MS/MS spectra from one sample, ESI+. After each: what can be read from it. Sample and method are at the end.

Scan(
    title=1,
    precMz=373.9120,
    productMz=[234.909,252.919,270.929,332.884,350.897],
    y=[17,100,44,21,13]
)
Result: Likely inorganic or metal-containing ion. It comes off at 5.8 min. Collision energy 22.5.

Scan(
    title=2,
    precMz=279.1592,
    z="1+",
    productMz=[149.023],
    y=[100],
    assignment=["C8H5O3+"]
)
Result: Ion C16H23O4+, likely [M+H]+ of C16H22O4; structure open. It comes off at 5.8 min. Collision energy 22.5.
Possible structures for C16H22O4 [M+H]+ (probability): 44% Dibutyl phthalate, CCCCOC(=O)c1ccccc1C(=O)OCCCC; 7% Diisobutyl phthalate, CC(C)COC(=O)c1ccccc1C(=O)OCC(C)C; 6% Butyl isobutyl phthalate, CCCCOC(=O)c1ccccc1C(=O)OCC(C)C; 5% Octyl hydrogen phthalate, CCCCCCCCOC(=O)c1ccccc1C(=O)O; 38% none of these

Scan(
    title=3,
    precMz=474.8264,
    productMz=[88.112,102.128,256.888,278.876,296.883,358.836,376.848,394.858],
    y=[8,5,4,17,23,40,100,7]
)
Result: Likely inorganic or metal-containing ion. It comes off at 5.9 min. Collision energy 22.5.

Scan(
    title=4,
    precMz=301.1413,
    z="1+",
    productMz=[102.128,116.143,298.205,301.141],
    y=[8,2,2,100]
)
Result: Ion formula C16H22NaO4+; adduct and structure open. Another ion of the same compound would help confirm this. It comes off at 5.8 min. Collision energy 22.5.

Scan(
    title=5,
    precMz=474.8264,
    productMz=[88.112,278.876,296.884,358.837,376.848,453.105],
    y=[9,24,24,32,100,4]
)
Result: Likely inorganic or metal-containing ion. It comes off at 5.6 min. Collision energy 22.5.

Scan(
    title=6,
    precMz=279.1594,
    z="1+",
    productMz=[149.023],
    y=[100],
    assignment=["C8H5O3+"]
)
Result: Ion C16H23O4+, likely [M+H]+ of C16H22O4; structure open. Class: Benzene and substituted derivatives. It comes off at 5.7 min. Collision energy 22.5.
Possible structures for C16H22O4 [M+H]+ (probability): 44% Dibutyl phthalate, CCCCOC(=O)c1ccccc1C(=O)OCCCC; 8% Diisobutyl phthalate, CC(C)COC(=O)c1ccccc1C(=O)OCC(C)C; 6% Butyl isobutyl phthalate, CCCCOC(=O)c1ccccc1C(=O)OCC(C)C; 5% Octyl hydrogen phthalate, CCCCCCCCOC(=O)c1ccccc1C(=O)O; 37% none of these

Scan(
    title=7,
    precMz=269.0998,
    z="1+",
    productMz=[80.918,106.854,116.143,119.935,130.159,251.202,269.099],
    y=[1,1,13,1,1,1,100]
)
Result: Formula: undetermined. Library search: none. It comes off at 5.6 min. Collision energy 22.5.

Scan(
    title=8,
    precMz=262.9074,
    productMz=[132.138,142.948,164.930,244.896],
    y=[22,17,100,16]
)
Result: Likely inorganic or metal-containing ion. It comes off at 5.7 min. Collision energy 22.5.

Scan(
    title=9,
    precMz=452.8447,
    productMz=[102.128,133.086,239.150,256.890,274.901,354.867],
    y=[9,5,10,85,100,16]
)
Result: Likely inorganic or metal-containing ion. It comes off at 5.7 min. Collision energy 22.5.

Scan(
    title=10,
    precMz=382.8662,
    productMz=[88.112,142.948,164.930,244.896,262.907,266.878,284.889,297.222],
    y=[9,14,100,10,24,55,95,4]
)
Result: Likely inorganic or metal-containing ion. It comes off at 5.8 min. Collision energy 22.5.

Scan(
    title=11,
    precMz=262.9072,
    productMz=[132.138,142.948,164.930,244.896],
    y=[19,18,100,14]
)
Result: Likely inorganic or metal-containing ion. It comes off at 5.6 min. Collision energy 22.5.

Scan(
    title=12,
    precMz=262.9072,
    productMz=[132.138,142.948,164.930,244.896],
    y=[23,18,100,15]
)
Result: Likely inorganic or metal-containing ion. It comes off at 5.8 min. Collision energy 22.5.

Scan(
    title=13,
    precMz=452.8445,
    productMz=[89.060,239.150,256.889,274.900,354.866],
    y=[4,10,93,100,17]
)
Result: Likely inorganic or metal-containing ion. It comes off at 5.8 min. Collision energy 22.5.

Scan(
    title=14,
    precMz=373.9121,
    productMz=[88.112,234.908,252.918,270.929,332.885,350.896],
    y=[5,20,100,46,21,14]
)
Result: Likely inorganic or metal-containing ion. It comes off at 5.7 min. Collision energy 22.5.

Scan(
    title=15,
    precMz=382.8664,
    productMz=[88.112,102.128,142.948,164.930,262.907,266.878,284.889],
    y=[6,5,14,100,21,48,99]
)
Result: Likely inorganic or metal-containing ion. It comes off at 5.7 min. Collision energy 22.5.

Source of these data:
Organism or sample type: Homo sapiens
Acquired on: Thermo Q Exactive Orbitrap
Sample: time: 24 h; method: Reversed phase; Acquity CSH C18 (100 x 2.1mm, 1.7um); material: HepG2 cells; treatment: untreated control; strain: HepG2
Study: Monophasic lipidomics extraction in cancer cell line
